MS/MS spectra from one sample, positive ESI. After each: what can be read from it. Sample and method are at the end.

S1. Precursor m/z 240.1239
mz=69.070, height=1 | mz=73.029, height=1 | mz=83.039, height=2 | mz=95.049, height=2 | mz=105.033, height=10, ion=C7H5O+ | mz=106.040, height=1 | mz=111.032, height=11, ion=C5H5NO2+• | mz=126.055, height=100, ion=C6H8NO2+ | mz=127.058, height=5 | mz=152.070, height=1 | mz=163.075, height=2 | mz=207.137, height=2 | mz=240.124, height=29, ion=precursor
Assignment: Likely formula C12H17NO4 ([M+H]+, ion C12H18NO4+). RT = 168 s

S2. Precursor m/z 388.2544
mz=87.045, height=4, ion=C4H7O2+ | mz=89.060, height=100, ion=C4H9O2+ (piece *CCOCCO) | mz=90.064, height=5 | mz=107.070, height=4, ion=C4H11O3+ (piece *OCCOCCO) | mz=131.071, height=2 | mz=133.086, height=93, ion=C6H13O3+ (piece *CCOCCOCCO) | mz=134.090, height=6 | mz=135.095, height=1 | mz=149.022, height=1 | mz=177.113, height=31, ion=C8H17O4+ (piece *CCOCCOCCOCCO) | mz=178.116, height=3 | mz=195.124, height=1 | mz=205.089, height=1 | mz=221.140, height=2 | mz=239.147, height=2 | mz=283.173, height=2 | mz=327.199, height=5 | mz=371.227, height=12, ion=C16H35O9+ | mz=372.230, height=2
Assignment: Likely Octaethylene glycol, OCCOCCOCCOCCOCCOCCOCCOCCO (C16H34O9, [M+NH4]+). Class: Organooxygen compounds. RT = 170 s.
Possible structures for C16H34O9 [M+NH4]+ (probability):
- Octaethylene glycol, OCCOCCOCCOCCOCCOCCOCCOCCO: 89%
- something else: 11%

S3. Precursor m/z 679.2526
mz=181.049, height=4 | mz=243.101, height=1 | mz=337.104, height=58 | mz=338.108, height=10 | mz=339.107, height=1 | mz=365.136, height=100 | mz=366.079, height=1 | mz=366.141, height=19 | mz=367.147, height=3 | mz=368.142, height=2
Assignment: Candidate ion formulas, none certain: C38H40NaO10+ (score 0.09, explains 97%). RT = 175 s

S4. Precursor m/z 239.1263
mz=79.055, height=6, ion=C6H7+ | mz=89.041, height=7 | mz=95.051, height=11 | mz=105.034, height=73, ion=C7H5O+ | mz=111.041, height=5 | mz=111.080, height=5, ion=C7H11O+ | mz=135.045, height=100, ion=C8H7O2+ | mz=136.050, height=10 | mz=142.073, height=4 | mz=162.092, height=5 | mz=163.076, height=13, ion=C10H11O2+ | mz=179.071, height=20, ion=C10H11O3+ | mz=197.013, height=7 | mz=220.138, height=6 | mz=221.120, height=6 | mz=239.126, height=39, ion=precursor
Assignment: Tentative composition C13H19O4+. This scan alone may not settle the call. RT = 176 s

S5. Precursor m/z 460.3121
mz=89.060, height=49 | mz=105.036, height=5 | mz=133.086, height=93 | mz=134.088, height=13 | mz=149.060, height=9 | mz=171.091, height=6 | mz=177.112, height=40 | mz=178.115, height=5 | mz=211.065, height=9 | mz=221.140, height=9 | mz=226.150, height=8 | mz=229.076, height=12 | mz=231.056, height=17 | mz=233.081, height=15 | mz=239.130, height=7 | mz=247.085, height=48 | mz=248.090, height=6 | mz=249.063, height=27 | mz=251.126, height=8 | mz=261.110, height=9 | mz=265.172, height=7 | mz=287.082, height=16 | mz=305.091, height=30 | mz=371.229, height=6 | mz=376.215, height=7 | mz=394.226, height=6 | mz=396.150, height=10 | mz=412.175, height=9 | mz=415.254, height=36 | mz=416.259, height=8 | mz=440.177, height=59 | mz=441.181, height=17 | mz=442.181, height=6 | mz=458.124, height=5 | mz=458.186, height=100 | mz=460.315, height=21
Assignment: Tentative composition C20H46NO10+. This scan alone may not settle the call. RT = 178 s

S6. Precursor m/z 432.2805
mz=87.045, height=6, ion=C4H7O2+ | mz=89.060, height=100, ion=C4H9O2+ (piece *CCOCCO) | mz=90.063, height=5 | mz=107.069, height=3 | mz=131.071, height=2 | mz=133.086, height=99, ion=C6H13O3+ (piece *CCOCCOCCO) | mz=134.090, height=7 | mz=135.094, height=1 | mz=149.062, height=1 | mz=151.043, height=1 | mz=151.097, height=1 | mz=175.097, height=2 | mz=177.112, height=36, ion=C8H17O4+ (piece *CCOCCOCCOCCO) | mz=178.118, height=2 | mz=213.044, height=1 | mz=221.139, height=5, ion=C10H21O5+ (piece *CCOCCOCCOCCOCCO) | mz=231.053, height=4 | mz=239.151, height=2 | mz=243.053, height=1 | mz=245.046, height=1 | mz=249.064, height=2 | mz=261.066, height=1 | mz=265.167, height=1 | mz=283.176, height=1 | mz=327.199, height=1 | mz=371.226, height=2 | mz=372.231, height=1 | mz=415.255, height=11, ion=C18H39O10+ | mz=416.260, height=3
Assignment: Likely Nonaethylene glycol, OCCOCCOCCOCCOCCOCCOCCOCCOCCO (C18H38O10, [M+NH4]+). Class: Organooxygen compounds. RT = 179 s.
Possible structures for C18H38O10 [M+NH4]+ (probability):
- Nonaethylene glycol, OCCOCCOCCOCCOCCOCCOCCOCCOCCO: 87%
- something else: 13%

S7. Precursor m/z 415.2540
mz=83.086, height=4, ion=C6H11+ | mz=87.044, height=5, ion=C4H7O2+ | mz=89.060, height=100, ion=C4H9O2+ | mz=90.064, height=6 | mz=95.084, height=7 | mz=99.044, height=7, ion=C5H7O2+ | mz=102.092, height=5 | mz=115.040, height=11, ion=C5H7O3+ | mz=123.115, height=23 | mz=133.066, height=6, ion=C9H9O+ | mz=133.087, height=80, ion=C6H13O3+ | mz=134.091, height=7 | mz=140.070, height=7 | mz=145.050, height=25, ion=C6H9O4+ | mz=149.059, height=10, ion=C9H9O2+ | mz=159.066, height=16, ion=C7H11O4+ | mz=177.112, height=10, ion=C8H17O4+ | mz=197.079, height=10 | mz=202.107, height=75 | mz=213.045, height=7 | mz=216.123, height=29 | mz=228.121, height=6 | mz=231.057, height=13 | mz=233.074, height=6 | mz=239.073, height=9 | mz=239.125, height=49 | mz=240.131, height=4 | mz=241.102, height=15 | mz=244.101, height=6 | mz=249.061, height=15 | mz=257.075, height=8 | mz=258.032, height=5 | mz=259.082, height=7 | mz=261.097, height=4 | mz=355.139, height=5
Assignment: Tentatively Nonaethylene glycol, OCCOCCOCCOCCOCCOCCOCCOCCOCCO (C18H38O10, [M+H]+). RT = 180 s.
Possible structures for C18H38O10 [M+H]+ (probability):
- Nonaethylene glycol, OCCOCCOCCOCCOCCOCCOCCOCCOCCO: 67%
- something else: 33%

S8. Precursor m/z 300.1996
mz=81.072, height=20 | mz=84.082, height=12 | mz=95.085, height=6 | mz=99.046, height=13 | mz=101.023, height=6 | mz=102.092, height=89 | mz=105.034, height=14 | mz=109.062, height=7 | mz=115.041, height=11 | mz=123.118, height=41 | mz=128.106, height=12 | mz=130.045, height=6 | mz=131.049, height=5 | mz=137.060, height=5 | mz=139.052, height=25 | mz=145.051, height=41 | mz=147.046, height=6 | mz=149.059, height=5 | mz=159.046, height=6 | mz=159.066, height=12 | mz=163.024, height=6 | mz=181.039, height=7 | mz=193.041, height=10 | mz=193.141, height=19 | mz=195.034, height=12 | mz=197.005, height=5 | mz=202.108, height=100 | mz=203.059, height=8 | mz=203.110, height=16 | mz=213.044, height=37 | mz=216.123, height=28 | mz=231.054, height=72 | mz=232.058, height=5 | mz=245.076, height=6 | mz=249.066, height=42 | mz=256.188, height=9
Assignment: Low-mass fragments fit 123.118 C9H15+, 99.046 C5H7O2+, 84.082 C5H10N+. RT = 180 s

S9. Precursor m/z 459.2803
mz=87.046, height=7 | mz=89.033, height=3 | mz=89.061, height=100, ion=C4H9O2+ (piece *CCOCCO) | mz=90.064, height=4 | mz=107.072, height=5, ion=C4H11O3+ (piece *OCCOCCO) | mz=131.070, height=3 | mz=133.086, height=97, ion=C6H13O3+ (piece *CCOCCOCCO) | mz=134.091, height=7 | mz=137.058, height=3 | mz=149.061, height=5, ion=C9H9O2+ | mz=163.074, height=3 | mz=177.113, height=23, ion=C8H17O4+ (piece *CCOCCOCCOCCO) | mz=215.061, height=2 | mz=221.140, height=3 | mz=233.078, height=2 | mz=246.134, height=3 | mz=249.112, height=3 | mz=251.125, height=3 | mz=253.139, height=3 | mz=255.118, height=2 | mz=299.103, height=2
Assignment: Likely decaethylene glycol, OCCOCCOCCOCCOCCOCCOCCOCCOCCOCCO (C20H42O11, [M+H]+). Class: Organooxygen compounds. RT = 186 s.
Possible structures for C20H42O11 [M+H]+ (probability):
- decaethylene glycol, OCCOCCOCCOCCOCCOCCOCCOCCOCCOCCO: 90%
- something else: 10%

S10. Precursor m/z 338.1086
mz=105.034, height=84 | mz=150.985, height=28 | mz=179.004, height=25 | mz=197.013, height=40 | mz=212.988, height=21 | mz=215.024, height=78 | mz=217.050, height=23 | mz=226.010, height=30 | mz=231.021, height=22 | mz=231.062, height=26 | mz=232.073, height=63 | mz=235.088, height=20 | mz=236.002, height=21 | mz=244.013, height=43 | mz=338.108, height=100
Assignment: Tentative composition C18H18NaO5+. What was isolated is the M+1 isotope of that ion. RT = 190 s

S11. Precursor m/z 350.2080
mz=81.071, height=14 | mz=84.081, height=8, ion=C5H10N+ | mz=93.034, height=4, ion=C6H5O+ | mz=95.087, height=9, ion=C7H11+ | mz=99.044, height=14, ion=C5H7O2+ | mz=101.024, height=6, ion=C4H5O3+ | mz=102.092, height=13, ion=C5H12NO+ | mz=105.034, height=11, ion=C7H5O+ | mz=115.039, height=13, ion=C5H7O3+ | mz=123.116, height=44 | mz=125.060, height=6, ion=C7H9O2+ | mz=128.107, height=5, ion=C7H14NO+ | mz=136.073, height=6, ion=C3H10N3O3+ | mz=143.095, height=69 | mz=145.050, height=51, ion=C6H9O4+ | mz=149.058, height=10, ion=C7H7N3O+• | mz=153.055, height=21, ion=C8H9O3+ | mz=156.103, height=8, ion=C8H14NO2+ | mz=159.065, height=36 | mz=161.099, height=4 | mz=184.136, height=5 | mz=191.068, height=4 | mz=202.108, height=100, ion=C9H16NO4+ | mz=203.112, height=7 | mz=206.119, height=6, ion=C12H16NO2+ | mz=215.024, height=10 | mz=216.123, height=63, ion=C10H18NO4+ | mz=217.133, height=10 | mz=227.133, height=6 | mz=231.057, height=4 | mz=243.148, height=8 | mz=245.150, height=12, ion=C11H21N2O4+ | mz=250.156, height=6, ion=C13H20N3O2+ | mz=284.188, height=5, ion=C15H26NO4+ | mz=324.219, height=12
Assignment: [M+H]+ of C18H27N3O4; a weak lead is Ile-Ala-Phe, CCC(C)C(N)C(=O)NC(C)C(=O)NC(Cc1ccccc1)C(=O)O or something close to it. Class: Polypeptides. This scan alone may not settle the call. RT = 191 s.
Possible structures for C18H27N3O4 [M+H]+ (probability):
- Ile-Ala-Phe, CCC(C)C(N)C(=O)NC(C)C(=O)NC(Cc1ccccc1)C(=O)O: 61%
- Leu-Ala-Phe, CC(C)CC(N)C(=O)NC(C)C(=O)NC(Cc1ccccc1)C(=O)O: 5%
- something else: 34%

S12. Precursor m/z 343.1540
mz=95.049, height=3 | mz=105.034, height=100, ion=C7H5O+ | mz=106.038, height=8 | mz=123.043, height=2 | mz=140.045, height=4 | mz=153.056, height=2 | mz=161.068, height=2 | mz=163.076, height=94, ion=C10H11O2+ | mz=163.109, height=2 | mz=164.078, height=11 | mz=165.092, height=2 | mz=167.027, height=2 | mz=179.003, height=4 | mz=181.051, height=21, ion=C9H9O4+ | mz=197.013, height=3 | mz=202.109, height=2 | mz=215.022, height=4 | mz=259.085, height=2 | mz=323.195, height=4 | mz=341.157, height=3 | mz=341.196, height=7
Assignment: Tentatively Di(propylene glycol) dibenzoate, CC(COCC(C)OC(=O)c1ccccc1)OC(=O)c1ccccc1 (C20H22O5, [M+H]+). Class: Benzene and substituted derivatives. RT = 192 s.
Possible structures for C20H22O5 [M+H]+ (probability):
- Di(propylene glycol) dibenzoate, CC(COCC(C)OC(=O)c1ccccc1)OC(=O)c1ccccc1: 59%
- 2-(2-benzoyloxypropoxy)propyl benzoate, CC(COC(=O)c1ccccc1)OCC(C)OC(=O)c1ccccc1: 11%
- 3-(3-benzoyloxypropoxy)propyl benzoate, O=C(OCCCOCCCOC(=O)c1ccccc1)c1ccccc1: 10%
- 2-(1-benzoyloxypropan-2-yloxy)propyl benzoate, CC(COC(=O)c1ccccc1)OC(C)COC(=O)c1ccccc1: 9%
- something else: 11%

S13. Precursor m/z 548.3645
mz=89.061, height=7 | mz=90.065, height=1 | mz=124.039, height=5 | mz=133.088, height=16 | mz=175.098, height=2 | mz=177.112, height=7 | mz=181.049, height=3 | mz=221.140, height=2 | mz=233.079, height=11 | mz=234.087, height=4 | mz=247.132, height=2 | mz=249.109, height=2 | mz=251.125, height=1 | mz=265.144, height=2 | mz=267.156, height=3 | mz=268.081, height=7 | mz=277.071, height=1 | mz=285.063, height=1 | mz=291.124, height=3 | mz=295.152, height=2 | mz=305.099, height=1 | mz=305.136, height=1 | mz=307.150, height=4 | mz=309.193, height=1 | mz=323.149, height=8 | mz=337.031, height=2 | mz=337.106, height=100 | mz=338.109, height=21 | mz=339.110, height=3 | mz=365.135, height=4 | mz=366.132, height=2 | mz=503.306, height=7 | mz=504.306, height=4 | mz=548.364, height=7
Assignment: Tentative composition C24H54NO12+. This scan alone may not settle the call. Some main peaks are unassigned, so the spectrum may be mixed. RT = 193 s

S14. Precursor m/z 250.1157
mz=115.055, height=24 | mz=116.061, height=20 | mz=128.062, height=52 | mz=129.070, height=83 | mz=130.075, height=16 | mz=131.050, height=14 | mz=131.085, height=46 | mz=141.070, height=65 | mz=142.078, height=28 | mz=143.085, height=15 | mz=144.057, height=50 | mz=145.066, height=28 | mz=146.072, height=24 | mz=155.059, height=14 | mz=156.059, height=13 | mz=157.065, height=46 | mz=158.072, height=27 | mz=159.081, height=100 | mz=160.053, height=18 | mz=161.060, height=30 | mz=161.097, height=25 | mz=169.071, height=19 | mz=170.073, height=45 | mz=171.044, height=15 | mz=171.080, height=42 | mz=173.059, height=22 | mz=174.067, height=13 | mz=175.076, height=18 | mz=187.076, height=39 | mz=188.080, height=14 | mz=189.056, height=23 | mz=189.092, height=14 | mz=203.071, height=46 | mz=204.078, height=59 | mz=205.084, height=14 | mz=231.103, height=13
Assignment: Ion formula C14H17O4+; adduct and structure open. What was isolated is the M+1 isotope of that ion. RT = 196 s

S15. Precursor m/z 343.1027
mz=81.033, height=2 | mz=82.040, height=1 | mz=85.025, height=1 | mz=95.051, height=3 | mz=97.029, height=3 | mz=105.034, height=44, ion=C7H5O+ | mz=106.037, height=4 | mz=109.029, height=2 | mz=123.008, height=1 | mz=123.045, height=1 | mz=125.060, height=3 | mz=127.037, height=2 | mz=130.123, height=2 | mz=131.048, height=1 | mz=138.030, height=1 | mz=139.078, height=1 | mz=140.047, height=15, ion=C7H8O3+• | mz=141.050, height=1 | mz=153.054, height=9, ion=C8H9O3+ | mz=153.091, height=1 | mz=154.061, height=2 | mz=155.070, height=4 | mz=159.065, height=1 | mz=161.060, height=2 | mz=163.076, height=56, ion=C10H11O2+ | mz=164.080, height=4 | mz=167.071, height=1 | mz=171.066, height=5, ion=C8H11O4+ | mz=173.080, height=1 | mz=181.050, height=100, ion=C9H9O4+ | mz=182.053, height=11 | mz=199.059, height=4 | mz=249.110, height=2 | mz=259.085, height=1 | mz=325.098, height=2 | mz=341.196, height=2
Assignment: [M+H-H2O]+ of C15H20O10; a weak lead is COc1cc(C(=O)OCC2OC(O)C(O)C(O)C2O)cc(OC)c1O or something close to it. RT = 198 s.
Possible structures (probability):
- COc1cc(C(=O)OCC2OC(O)C(O)C(O)C2O)cc(OC)c1O as [M+H-H2O]+: 53%
- Benzoic acid + 1O, 2MeO, O-Hex, COc1cc(C(=O)OC2OC(CO)C(O)C(O)C2O)cc(OC)c1O as [M+H-H2O]+: 9%
- COc1cc2cc(OC)c1OC1OC(COC2=O)C(O)C(O)C1O as [M+H]+: 3%
- something else: 35%

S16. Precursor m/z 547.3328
mz=73.066, height=3 | mz=87.044, height=7, ion=C4H7O2+ | mz=89.060, height=91, ion=C4H9O2+ (piece *CCOCCO) | mz=90.063, height=4 | mz=107.073, height=2 | mz=117.091, height=2 | mz=131.071, height=2 | mz=133.054, height=2 | mz=133.086, height=100, ion=C6H13O3+ (piece *CCOCCOCCO) | mz=134.090, height=5 | mz=135.098, height=1 | mz=137.058, height=2 | mz=149.062, height=2 | mz=151.039, height=2 | mz=175.097, height=3 | mz=177.113, height=27, ion=C8H17O4+ (piece *CCOCCOCCOCCO) | mz=178.115, height=3 | mz=181.050, height=6, ion=C9H9O4+ | mz=219.120, height=2 | mz=221.140, height=4 | mz=233.080, height=9 | mz=234.081, height=3 | mz=249.113, height=2 | mz=261.109, height=2 | mz=265.147, height=2 | mz=267.158, height=2 | mz=283.177, height=2 | mz=289.112, height=2 | mz=301.095, height=1 | mz=307.152, height=5 | mz=319.120, height=2 | mz=337.106, height=75 | mz=338.108, height=23 | mz=339.113, height=3 | mz=401.155, height=2 | mz=545.199, height=9
Assignment: Likely dodecaethylene glycol, OCCOCCOCCOCCOCCOCCOCCOCCOCCOCCOCCOCCO (C24H50O13, [M+H]+). Class: Organooxygen compounds. RT = 198 s.
Possible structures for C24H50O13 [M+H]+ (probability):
- dodecaethylene glycol, OCCOCCOCCOCCOCCOCCOCCOCCOCCOCCOCCOCCO: 77%
- something else: 23%

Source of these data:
Species: Homo sapiens
Mass spectrometer: maXis
Preparation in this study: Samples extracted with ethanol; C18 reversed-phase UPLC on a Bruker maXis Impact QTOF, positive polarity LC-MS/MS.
Clinical group: healthy late preterm infant
Method: C18 RP-UPLC maXis Impact positive mode
Tags: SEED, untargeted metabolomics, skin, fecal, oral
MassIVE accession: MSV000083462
